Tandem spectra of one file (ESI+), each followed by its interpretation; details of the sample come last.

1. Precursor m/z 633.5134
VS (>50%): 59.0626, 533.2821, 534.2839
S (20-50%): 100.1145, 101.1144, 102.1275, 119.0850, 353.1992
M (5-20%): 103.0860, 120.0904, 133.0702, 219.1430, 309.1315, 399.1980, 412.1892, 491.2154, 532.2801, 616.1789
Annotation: Low-mass fragments fit 103.0860 C4H11N2O+, 102.1275 C6H16N+. Retention 170 s.

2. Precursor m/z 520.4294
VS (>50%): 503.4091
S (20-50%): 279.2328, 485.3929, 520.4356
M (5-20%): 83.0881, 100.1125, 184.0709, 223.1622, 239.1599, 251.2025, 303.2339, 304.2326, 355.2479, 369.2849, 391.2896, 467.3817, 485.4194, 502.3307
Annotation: Mass differences fit H2O + NH3 to 485.3929. Low-mass fragments fit 100.1125 C6H14N+. Retention 168 s.

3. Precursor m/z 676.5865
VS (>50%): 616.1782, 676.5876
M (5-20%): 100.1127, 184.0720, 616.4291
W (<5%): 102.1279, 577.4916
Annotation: Low-mass fragments fit 102.1279 C6H16N+, 100.1127 C6H14N+. Retention 176 s.

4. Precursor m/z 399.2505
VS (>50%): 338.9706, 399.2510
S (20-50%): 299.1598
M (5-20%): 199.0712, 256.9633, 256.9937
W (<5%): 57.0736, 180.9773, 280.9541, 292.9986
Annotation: Tentative composition C18H40O7P+. Retention 178 s.

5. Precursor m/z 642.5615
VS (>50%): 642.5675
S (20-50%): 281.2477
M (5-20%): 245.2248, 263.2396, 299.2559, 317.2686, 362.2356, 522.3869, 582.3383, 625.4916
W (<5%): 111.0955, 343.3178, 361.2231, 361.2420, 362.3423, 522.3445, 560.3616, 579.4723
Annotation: Not annotated. Retention 171 s.

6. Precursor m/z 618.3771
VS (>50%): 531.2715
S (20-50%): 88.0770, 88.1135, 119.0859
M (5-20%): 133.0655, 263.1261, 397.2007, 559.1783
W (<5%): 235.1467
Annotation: Low-mass fragments fit 119.0859 C9H11+, 88.1135 C5H14N+, 88.0770 C4H10NO+. Retention 169 s.

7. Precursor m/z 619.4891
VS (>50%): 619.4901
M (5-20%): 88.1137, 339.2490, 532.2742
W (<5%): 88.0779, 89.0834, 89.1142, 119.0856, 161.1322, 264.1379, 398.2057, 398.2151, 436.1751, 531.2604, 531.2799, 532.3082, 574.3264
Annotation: Tentative composition C36H68NaO6+. A better scan would help confirm this. Retention 181 s.

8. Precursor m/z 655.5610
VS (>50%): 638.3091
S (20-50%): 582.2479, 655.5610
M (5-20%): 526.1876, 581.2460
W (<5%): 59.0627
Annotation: Composition C38H75N2O6+; not identified further. Another ion of the same compound would help confirm this. Much of the strong signal is not assigned to this ion. Retention 173 s.

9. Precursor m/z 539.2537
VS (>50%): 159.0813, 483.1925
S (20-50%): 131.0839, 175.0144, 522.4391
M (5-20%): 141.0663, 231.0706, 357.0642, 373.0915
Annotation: Mass differences fit C4H8 to 483.1925. Low-mass fragments fit 141.0663 C6H9N2O2+. Retention 172 s.

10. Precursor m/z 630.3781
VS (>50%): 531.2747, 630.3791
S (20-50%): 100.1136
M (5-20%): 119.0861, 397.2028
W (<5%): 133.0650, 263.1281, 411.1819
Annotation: Tentative formulas, best first: C39H52NO6+, score 0.23. Low-mass fragments fit 119.0861 C9H11+, 100.1136 C6H14N+. Retention 181 s.

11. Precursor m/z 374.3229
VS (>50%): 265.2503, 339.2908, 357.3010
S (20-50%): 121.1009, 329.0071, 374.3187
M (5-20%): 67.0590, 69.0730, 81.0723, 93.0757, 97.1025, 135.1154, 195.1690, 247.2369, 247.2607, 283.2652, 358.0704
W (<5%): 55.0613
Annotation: Probably MG 18:1, C21H40O4, as [M+NH4]+. Retention 172 s.
Assigned peaks: 97.1025 C7H13+ | 121.1009 C9H13+ | 283.2652 C18H35O2+ (C3H9NO2 lost) | 339.2908 C21H39O3+ (H2O + NH3 lost) | 357.3010 C21H41O4+ (NH3 lost)

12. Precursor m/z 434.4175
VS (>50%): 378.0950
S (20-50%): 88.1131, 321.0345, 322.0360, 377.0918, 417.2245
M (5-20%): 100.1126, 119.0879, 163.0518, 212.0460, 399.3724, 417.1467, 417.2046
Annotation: Low-mass fragments fit 100.1126 C6H14N+, 88.1131 C5H14N+. Retention 165 s.

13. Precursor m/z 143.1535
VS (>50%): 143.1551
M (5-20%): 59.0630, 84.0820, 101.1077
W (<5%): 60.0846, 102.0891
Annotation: Ion C8H19N2+, likely [M+H]+ of C8H18N2; structure open. Class: Organonitrogen compounds. Retention 177 s.
Assigned peaks: 84.0820 C5H10N+ (C3H9N lost) | 101.1077 C5H13N2+ (C3H6 lost) | 143.1551 C8H19N2+ precursor
Chance of each structure for C8H18N2 [M+H]+: N,N'-di(propan-2-yl)ethene-1,2-diamine, CC(C)NC=CNC(C)C: 0.06 | N,N'-di(propan-2-yl)ethanimidamide, CC(=NC(C)C)NC(C)C: 0.06 | not listed: 0.88

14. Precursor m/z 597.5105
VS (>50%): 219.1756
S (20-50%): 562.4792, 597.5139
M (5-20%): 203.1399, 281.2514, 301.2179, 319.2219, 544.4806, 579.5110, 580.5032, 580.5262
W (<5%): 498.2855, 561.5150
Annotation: Tentative composition C36H69O6+. A better scan would help confirm this. Retention 183 s.
Assigned peaks: 219.1756 C15H23O+ | 301.2179 C20H29O2+ | 597.5139 C36H69O6+ precursor

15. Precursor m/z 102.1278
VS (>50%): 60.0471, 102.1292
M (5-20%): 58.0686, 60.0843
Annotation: Tentative composition C6H16N+. Retention 172 s.

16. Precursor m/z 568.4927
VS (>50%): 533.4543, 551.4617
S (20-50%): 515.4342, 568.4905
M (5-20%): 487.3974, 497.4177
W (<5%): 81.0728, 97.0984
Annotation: Tentative composition C34H66NO5+. A better scan would help confirm this. Retention 183 s.

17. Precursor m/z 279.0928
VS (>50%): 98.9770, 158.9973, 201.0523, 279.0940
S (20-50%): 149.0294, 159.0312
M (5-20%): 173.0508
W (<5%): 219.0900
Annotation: Reads as metal adduct ion. Retention 169 s.

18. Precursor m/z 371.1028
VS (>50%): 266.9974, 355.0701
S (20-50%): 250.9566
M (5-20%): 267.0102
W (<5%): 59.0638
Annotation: Reads as siloxane background ion. Retention 174 s.

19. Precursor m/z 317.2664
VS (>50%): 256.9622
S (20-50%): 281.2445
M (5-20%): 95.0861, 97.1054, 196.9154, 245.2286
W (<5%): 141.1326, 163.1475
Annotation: Ion C18H37O4+, likely [M+H]+ of C18H36O4; structure open. Retention 167 s.

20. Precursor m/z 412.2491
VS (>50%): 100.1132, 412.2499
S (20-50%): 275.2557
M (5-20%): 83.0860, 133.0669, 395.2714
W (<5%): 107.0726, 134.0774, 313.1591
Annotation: Low-mass fragments fit 100.1132 C6H14N+, 83.0860 C6H11+. Retention 178 s.

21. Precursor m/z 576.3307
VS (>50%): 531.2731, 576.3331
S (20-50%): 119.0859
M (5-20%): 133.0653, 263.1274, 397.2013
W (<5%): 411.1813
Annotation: Tentative formulas, best first: C28H51NO9P+, score 0.50; C35H46NO6+, score 0.31. The first would be C28H50NO9P as [M+H]+. If C28H51NO9P+: main product ions: 531.2731 C26H44O9P+, 411.1813 C17H32O9P+, 397.2013 C17H34O8P+, 263.1274 C15H19O4+, 133.0653 C9H9O+, 119.0859 C9H11+. Mass differences fit C2H7N to 531.2731. Retention 168 s.

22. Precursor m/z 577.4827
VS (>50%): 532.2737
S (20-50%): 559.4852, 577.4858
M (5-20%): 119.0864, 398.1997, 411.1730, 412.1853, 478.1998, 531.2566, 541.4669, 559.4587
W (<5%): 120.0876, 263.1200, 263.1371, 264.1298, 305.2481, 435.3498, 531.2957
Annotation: Tentative composition C36H65O5+. A better scan would help confirm this. Much of the strong signal is not assigned to this ion. Retention 183 s.

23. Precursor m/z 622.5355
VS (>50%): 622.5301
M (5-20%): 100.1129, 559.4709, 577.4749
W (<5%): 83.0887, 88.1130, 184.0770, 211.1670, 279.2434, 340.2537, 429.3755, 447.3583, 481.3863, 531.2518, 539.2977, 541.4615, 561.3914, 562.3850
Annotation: Low-mass fragments fit 100.1129 C6H14N+, 88.1130 C5H14N+. Retention 179 s.

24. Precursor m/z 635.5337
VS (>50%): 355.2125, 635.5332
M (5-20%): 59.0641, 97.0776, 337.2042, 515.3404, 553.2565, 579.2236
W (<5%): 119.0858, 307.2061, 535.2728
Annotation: Tentative composition C38H71N2O5+. Another ion of the same compound would help confirm this. Retention 173 s.

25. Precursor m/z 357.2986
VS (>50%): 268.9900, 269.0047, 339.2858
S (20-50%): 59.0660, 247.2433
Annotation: Composition C21H41O4+; not identified further. A better scan would help confirm this. Retention 174 s.

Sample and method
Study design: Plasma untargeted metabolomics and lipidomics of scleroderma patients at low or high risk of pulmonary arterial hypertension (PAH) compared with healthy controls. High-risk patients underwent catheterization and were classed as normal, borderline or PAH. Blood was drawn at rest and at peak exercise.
Run type: pooled QC
Method: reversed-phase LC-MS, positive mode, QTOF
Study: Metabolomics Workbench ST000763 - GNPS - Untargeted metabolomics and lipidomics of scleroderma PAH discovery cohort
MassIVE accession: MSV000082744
